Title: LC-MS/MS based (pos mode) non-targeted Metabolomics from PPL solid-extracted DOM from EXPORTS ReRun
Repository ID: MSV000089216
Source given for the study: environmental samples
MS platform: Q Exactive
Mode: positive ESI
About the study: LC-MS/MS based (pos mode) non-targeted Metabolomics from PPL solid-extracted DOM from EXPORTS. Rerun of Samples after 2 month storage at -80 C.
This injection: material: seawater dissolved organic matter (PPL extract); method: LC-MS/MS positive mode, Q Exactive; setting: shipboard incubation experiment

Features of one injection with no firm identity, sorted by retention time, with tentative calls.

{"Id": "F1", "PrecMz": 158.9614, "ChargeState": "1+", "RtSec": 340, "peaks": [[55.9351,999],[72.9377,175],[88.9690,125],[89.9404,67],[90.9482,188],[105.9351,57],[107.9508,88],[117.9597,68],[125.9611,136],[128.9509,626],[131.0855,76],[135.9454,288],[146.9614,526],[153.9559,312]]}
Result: Reads as inorganic or metal-containing ion. Confidence 0.80.

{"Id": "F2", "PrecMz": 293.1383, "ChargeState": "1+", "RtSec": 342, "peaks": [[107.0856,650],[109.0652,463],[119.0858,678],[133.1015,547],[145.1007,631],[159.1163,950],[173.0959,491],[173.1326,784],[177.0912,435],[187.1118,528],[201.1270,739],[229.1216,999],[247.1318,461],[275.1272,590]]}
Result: Likely formula C16H20O5 ([M+H]+, ion C16H21O5+). Confidence 0.79.
Assigned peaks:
201.1270 C14H17O+
187.1118 C13H15O+
177.0912 C11H13O2+
173.1326 C13H17+
173.0959 C12H13O+
159.1163 C12H15+
145.1007 C11H13+
133.1015 C10H13+
119.0858 C9H11+
109.0652 C7H9O+
107.0856 C8H11+

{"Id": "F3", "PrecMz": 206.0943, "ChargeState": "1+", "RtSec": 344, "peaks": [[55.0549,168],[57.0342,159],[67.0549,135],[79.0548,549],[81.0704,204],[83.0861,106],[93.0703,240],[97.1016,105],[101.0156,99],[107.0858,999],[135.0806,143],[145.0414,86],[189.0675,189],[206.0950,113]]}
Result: Likely formula C9H13ClO2 ([M+NH4]+, ion C9H17ClNO2+). Confidence 0.88.
Assigned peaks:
206.0950 C9H17ClNO2+ precursor
189.0675 C9H14ClO2+
145.0414 C7H10ClO+
107.0858 C8H11+
101.0156 C5H6Cl+
97.1016 C7H13+
93.0703 C7H9+
83.0861 C6H11+
81.0704 C6H9+
79.0548 C6H7+
67.0549 C5H7+
57.0342 C3H5O+
55.0549 C4H7+

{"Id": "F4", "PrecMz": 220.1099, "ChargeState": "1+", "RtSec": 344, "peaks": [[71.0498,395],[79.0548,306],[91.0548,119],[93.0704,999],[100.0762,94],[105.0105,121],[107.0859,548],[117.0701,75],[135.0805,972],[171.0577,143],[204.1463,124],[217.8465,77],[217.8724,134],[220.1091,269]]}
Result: Best ion formula, uncertain: C11H19KNO+. This ion alone may not settle the call. Confidence 0.52.
Assigned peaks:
220.1091 C11H19KNO+ precursor
171.0577 C10H12K+
135.0805 C9H11O+
117.0701 C9H9+
107.0859 C8H11+
105.0105 C5H6K+
100.0762 C5H10NO+
93.0704 C7H9+
91.0548 C7H7+
79.0548 C6H7+
71.0498 C4H7O+

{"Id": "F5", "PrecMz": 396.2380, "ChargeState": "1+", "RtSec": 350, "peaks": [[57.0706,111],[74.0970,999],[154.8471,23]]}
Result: Best ion formula, uncertain: C21H34NO6+. Confidence 0.83.
Assigned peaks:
74.0970 C4H12N+
57.0706 C4H9+

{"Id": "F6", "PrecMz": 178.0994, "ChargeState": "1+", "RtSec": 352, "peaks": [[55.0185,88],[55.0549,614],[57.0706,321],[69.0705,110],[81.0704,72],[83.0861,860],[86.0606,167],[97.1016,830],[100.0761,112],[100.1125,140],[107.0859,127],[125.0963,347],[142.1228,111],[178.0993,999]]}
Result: Likely formula C8H16ClNO ([M+H]+, ion C8H17ClNO+). Confidence 0.89.
Candidates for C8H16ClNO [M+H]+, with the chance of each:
8-chlorooctanamide, NC(=O)CCCCCCCCl: 0.34
3-chlorooctanamide, CCCCCC(Cl)CC(N)=O: 0.06
not listed: 0.60
Assigned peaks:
178.0993 C8H17ClNO+ precursor
142.1228 C8H16NO+
100.1125 C6H14N+
100.0761 C5H10NO+
97.1016 C7H13+
86.0606 C4H8NO+
83.0861 C6H11+
81.0704 C6H9+
69.0705 C5H9+
57.0706 C4H9+
55.0549 C4H7+
55.0185 C3H3O+

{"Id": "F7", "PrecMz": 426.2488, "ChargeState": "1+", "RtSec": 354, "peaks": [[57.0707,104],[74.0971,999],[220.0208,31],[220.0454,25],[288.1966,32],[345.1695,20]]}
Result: Best ion formula, uncertain: C22H36NO7+. A better scan would help confirm this. Confidence 0.81.
Assigned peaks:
74.0971 C4H12N+
57.0707 C4H9+

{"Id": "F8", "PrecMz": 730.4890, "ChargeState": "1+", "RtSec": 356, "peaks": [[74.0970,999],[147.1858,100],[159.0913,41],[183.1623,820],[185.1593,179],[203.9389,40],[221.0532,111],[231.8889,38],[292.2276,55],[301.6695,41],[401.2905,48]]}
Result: Candidate ion formulas, none certain: C42H68NO9+ (64% of fragment height). If right, neutral C42H67NO9, [M+H]+. If C42H68NO9+: main product ions: 401.2905 C22H41O6+, 292.2276 C18H30NO2+, 74.0970 C4H12N+.

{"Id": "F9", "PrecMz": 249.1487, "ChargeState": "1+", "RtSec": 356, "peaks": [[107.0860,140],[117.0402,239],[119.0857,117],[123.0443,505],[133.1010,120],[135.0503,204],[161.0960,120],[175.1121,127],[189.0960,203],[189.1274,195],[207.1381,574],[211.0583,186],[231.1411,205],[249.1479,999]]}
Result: Likely formula C15H20O3 ([M+H]+, ion C15H21O3+). Confidence 0.82.
Assigned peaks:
249.1479 C15H21O3+ precursor
207.1381 C13H19O2+
189.1274 C13H17O+
175.1121 C12H15O+
161.0960 C11H13O+
133.1010 C10H13+
123.0443 C7H7O2+
119.0857 C9H11+
107.0860 C8H11+

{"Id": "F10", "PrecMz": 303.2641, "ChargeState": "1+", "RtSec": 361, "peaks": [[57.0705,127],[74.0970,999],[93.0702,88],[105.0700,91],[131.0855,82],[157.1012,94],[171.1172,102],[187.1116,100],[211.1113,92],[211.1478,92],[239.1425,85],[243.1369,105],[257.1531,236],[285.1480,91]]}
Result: Best ion formula, uncertain: C16H35N2O3+. A better scan would help confirm this. Confidence 0.74.
Assigned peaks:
157.1012 C12H13+
131.0855 C10H11+
105.0700 C8H9+
93.0702 C7H9+
74.0970 C4H12N+
57.0705 C4H9+

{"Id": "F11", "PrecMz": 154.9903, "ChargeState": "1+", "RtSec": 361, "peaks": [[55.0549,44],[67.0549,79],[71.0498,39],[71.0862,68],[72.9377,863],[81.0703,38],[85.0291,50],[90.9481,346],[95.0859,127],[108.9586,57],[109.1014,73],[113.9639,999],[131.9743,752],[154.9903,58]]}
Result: Reads as inorganic or metal-containing ion. Confidence 0.80.

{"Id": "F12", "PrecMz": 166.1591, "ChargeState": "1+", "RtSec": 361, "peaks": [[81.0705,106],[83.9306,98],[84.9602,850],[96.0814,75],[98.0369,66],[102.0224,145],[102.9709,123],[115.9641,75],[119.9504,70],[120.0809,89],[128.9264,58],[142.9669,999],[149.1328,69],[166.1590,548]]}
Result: Best ion formula, uncertain: C11H20N+. A better scan would help confirm this. Some main peaks are unassigned, so the spectrum may be mixed.

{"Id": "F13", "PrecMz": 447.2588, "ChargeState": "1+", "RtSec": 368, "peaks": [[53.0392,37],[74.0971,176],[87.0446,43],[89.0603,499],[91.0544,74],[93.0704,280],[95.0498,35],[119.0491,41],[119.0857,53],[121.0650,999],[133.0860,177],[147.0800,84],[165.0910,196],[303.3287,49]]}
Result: [M+H]+ of C22H38O9; best candidate, uncertain: OCCOCCOCCOCCOCCOCCOCCOCCOc1ccccc1. Likely class: Phenol ethers. Confidence 0.63.
Candidates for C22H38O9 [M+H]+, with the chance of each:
OCCOCCOCCOCCOCCOCCOCCOCCOc1ccccc1: 0.63
not listed: 0.37
Assigned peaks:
165.0910 C10H13O2+
147.0800 C10H11O+
133.0860 C6H13O3+
121.0650 C8H9O+
119.0857 C9H11+
119.0491 C8H7O+
93.0704 C7H9+
91.0544 C7H7+
89.0603 C4H9O2+
87.0446 C4H7O2+

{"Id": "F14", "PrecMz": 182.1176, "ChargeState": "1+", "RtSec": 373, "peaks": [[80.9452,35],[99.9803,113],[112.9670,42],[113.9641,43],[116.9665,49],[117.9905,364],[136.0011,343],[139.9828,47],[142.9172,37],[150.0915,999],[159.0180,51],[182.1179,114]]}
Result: Likely formula C10H15NO2 ([M+H]+, ion C10H16NO2+). Confidence 0.87.
Assigned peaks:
182.1179 C10H16NO2+ precursor
150.0915 C9H12NO+

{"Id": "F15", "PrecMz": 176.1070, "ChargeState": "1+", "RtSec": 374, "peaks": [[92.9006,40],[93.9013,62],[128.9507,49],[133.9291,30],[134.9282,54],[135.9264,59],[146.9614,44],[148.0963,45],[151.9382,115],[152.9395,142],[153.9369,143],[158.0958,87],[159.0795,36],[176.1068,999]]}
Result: Best ion formula, uncertain: C11H14NO+.

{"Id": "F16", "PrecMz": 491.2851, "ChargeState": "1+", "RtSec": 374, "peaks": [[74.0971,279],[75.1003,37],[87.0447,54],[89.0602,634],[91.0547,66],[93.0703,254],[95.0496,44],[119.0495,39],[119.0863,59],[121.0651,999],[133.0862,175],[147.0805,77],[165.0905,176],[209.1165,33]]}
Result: Likely OCCOCCOCCOCCOCCOCCOCCOCCOCCOc1ccccc1 (C24H42O10, [M+H]+). Confidence 0.74.
Candidates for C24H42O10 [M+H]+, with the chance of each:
OCCOCCOCCOCCOCCOCCOCCOCCOCCOc1ccccc1: 0.74
not listed: 0.26
Assigned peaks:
165.0905 C10H13O2+ (piece *CCOCCOc1ccccc1)
147.0805 C10H11O+
133.0862 C6H13O3+ (piece *CCOCCOCCO)
121.0651 C8H9O+ (piece *CCOc1ccccc1)
119.0863 C9H11+
95.0496 C6H7O+ (piece *Oc1ccccc1)
93.0703 C7H9+
91.0547 C7H7+
89.0602 C4H9O2+ (piece *CCOCCO)
87.0447 C4H7O2+

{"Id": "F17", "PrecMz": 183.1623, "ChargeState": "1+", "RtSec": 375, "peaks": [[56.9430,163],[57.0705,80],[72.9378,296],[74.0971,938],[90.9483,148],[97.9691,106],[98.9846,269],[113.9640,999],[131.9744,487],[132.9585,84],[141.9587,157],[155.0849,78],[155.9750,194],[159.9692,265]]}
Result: By mass alone: 74.0971 C4H12N+.

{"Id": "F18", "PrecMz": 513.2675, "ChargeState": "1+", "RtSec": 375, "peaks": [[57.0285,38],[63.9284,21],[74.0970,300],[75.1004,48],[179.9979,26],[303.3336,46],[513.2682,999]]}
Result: The ion is C24H42NaO10+. This ion alone may not settle the call.

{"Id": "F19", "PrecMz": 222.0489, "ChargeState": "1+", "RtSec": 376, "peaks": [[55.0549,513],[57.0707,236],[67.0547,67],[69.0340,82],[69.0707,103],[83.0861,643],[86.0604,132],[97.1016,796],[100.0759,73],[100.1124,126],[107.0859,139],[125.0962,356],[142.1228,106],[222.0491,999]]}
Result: Best ion formula, uncertain: C8H17BrNO+. Confidence 0.65.
Candidates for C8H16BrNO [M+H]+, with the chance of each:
CCCCCC(Br)CC(N)=O (in silico): 0.06
8-bromooctanamide, NC(=O)CCCCCCCBr: 0.04
not listed: 0.90
Assigned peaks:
222.0491 C8H17BrNO+ precursor
142.1228 C8H16NO+
107.0859 C8H11+
100.1124 C6H14N+
100.0759 C5H10NO+
97.1016 C7H13+
86.0604 C4H8NO+
83.0861 C6H11+
69.0707 C5H9+
69.0340 C4H5O+
67.0547 C5H7+
57.0707 C4H9+
55.0549 C4H7+

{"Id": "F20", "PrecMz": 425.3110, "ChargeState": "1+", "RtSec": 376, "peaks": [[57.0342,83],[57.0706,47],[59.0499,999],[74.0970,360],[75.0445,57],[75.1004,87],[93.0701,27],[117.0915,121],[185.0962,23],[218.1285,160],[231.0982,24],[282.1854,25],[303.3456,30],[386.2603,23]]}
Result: [M+H]+ of C21H44O8; a weak lead is CC(O)COCC(C)OCC(C)OCC(C)OCC(C)OCC(C)OCC(C)O or something close to it. Likely class: Organooxygen compounds. Confidence 0.52.
Candidates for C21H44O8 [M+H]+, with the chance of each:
PPG (7), CC(O)COC(C)COC(C)COC(C)COC(C)COC(C)COC(C)CO: 0.30
CC(O)COCC(C)OCC(C)OCC(C)OCC(C)OCC(C)OCC(C)O: 0.04
not listed: 0.66
Assigned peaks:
117.0915 C6H13O2+
75.0445 C3H7O2+
59.0499 C3H7O+
57.0706 C4H9+
57.0342 C3H5O+

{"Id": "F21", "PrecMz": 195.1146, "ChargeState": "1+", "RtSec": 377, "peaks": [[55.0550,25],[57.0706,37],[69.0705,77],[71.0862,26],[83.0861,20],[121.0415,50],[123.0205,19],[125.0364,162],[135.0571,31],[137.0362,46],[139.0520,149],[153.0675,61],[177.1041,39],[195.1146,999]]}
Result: [M+H]+ of C8H19O3P; a weak lead is Octylphosphonic acid, CCCCCCCCP(=O)(O)O or something close to it. Likely class: Organic phosphonic acids and derivatives. Confidence 0.62.
Candidates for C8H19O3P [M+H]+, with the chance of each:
Octylphosphonic acid, CCCCCCCCP(=O)(O)O: 0.42
not listed: 0.58
Assigned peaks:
195.1146 C8H20O3P+ precursor
153.0675 C5H14O3P+
139.0520 C4H12O3P+
137.0362 C4H10O3P+
125.0364 C3H10O3P+
123.0205 C3H8O3P+
83.0861 C6H11+
71.0862 C5H11+
69.0705 C5H9+
57.0706 C4H9+
55.0550 C4H7+

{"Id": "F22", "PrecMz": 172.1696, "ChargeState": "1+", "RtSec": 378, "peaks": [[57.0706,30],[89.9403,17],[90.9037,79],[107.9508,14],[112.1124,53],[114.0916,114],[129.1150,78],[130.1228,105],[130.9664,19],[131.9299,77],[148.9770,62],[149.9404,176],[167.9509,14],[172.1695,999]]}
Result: Likely formula C10H21NO ([M+H]+, ion C10H22NO+).

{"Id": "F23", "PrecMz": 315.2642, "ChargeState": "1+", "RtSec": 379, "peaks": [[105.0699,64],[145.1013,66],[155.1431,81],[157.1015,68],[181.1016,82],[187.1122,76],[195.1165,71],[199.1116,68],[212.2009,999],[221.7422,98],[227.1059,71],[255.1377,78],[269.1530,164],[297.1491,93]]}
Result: Likely formula C17H34N2O3 ([M+H]+, ion C17H35N2O3+). Likely class: Carboxylic acids and derivatives. Confidence 0.84.
Candidates, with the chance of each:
2-[3-(decanoylamino)propyl-dimethylazaniumyl]acetate, CCCCCCCCCC(=O)NCCC[N+](C)(C)CC(=O)[O-] as [M+H]+: 0.19
carboxymethyl-[3-(decanoylamino)propyl]-dimethylazanium, CCCCCCCCCC(=O)NCCC[N+](C)(C)CC(=O)O as [M]+: 0.09
not listed: 0.72
Assigned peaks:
212.2009 C13H26NO+
157.1015 C12H13+
155.1431 C10H19O+
145.1013 C11H13+
105.0699 C8H9+

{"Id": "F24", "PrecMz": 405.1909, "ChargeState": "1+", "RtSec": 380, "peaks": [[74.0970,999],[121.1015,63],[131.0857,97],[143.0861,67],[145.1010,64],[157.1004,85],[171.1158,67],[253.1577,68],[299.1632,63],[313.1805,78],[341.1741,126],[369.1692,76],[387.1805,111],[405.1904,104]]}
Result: The ion is C22H29O7+. A better scan would help confirm this. Some main peaks are unassigned, so the spectrum may be mixed.

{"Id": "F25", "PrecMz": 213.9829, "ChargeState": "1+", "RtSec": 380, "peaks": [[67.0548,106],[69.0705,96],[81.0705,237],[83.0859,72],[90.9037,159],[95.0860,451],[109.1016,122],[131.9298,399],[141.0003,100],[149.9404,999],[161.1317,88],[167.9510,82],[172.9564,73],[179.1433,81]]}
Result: Reads as iron adduct ion (FeC6H9N3Cl+). Confidence 0.67.

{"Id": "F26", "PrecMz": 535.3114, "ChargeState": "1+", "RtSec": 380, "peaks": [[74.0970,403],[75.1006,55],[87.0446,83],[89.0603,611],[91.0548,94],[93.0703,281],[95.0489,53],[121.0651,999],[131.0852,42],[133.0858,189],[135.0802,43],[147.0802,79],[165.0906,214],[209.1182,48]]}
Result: [M+H]+ of C26H46O11; best candidate, uncertain: OCCOCCOCCOCCOCCOCCOCCOCCOCCOCCOc1ccccc1. Likely class: Phenol ethers. Confidence 0.70.
Candidates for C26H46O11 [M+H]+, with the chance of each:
OCCOCCOCCOCCOCCOCCOCCOCCOCCOCCOc1ccccc1: 0.70
not listed: 0.30
Assigned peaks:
209.1182 C12H17O3+
165.0906 C10H13O2+
147.0802 C10H11O+
135.0802 C9H11O+
133.0858 C6H13O3+
131.0852 C10H11+
121.0651 C8H9O+
95.0489 C6H7O+
93.0703 C7H9+
91.0548 C7H7+
89.0603 C4H9O2+
87.0446 C4H7O2+

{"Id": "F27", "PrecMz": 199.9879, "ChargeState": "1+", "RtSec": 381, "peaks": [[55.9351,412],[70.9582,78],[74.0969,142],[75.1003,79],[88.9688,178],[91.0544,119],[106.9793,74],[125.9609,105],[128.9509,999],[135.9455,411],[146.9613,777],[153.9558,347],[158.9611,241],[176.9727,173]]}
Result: Reads as inorganic or metal-containing ion. Confidence 0.80.

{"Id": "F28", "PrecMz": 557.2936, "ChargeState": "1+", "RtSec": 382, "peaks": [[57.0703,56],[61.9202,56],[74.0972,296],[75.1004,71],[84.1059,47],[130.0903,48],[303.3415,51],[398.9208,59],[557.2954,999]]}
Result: The ion is C26H46NaO11+. This ion alone may not settle the call.

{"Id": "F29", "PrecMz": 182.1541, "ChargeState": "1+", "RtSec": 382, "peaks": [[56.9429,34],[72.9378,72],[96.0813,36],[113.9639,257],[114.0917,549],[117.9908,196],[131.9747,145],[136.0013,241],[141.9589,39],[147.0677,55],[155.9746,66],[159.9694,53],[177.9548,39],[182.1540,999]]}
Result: The ion is C11H20NO+.
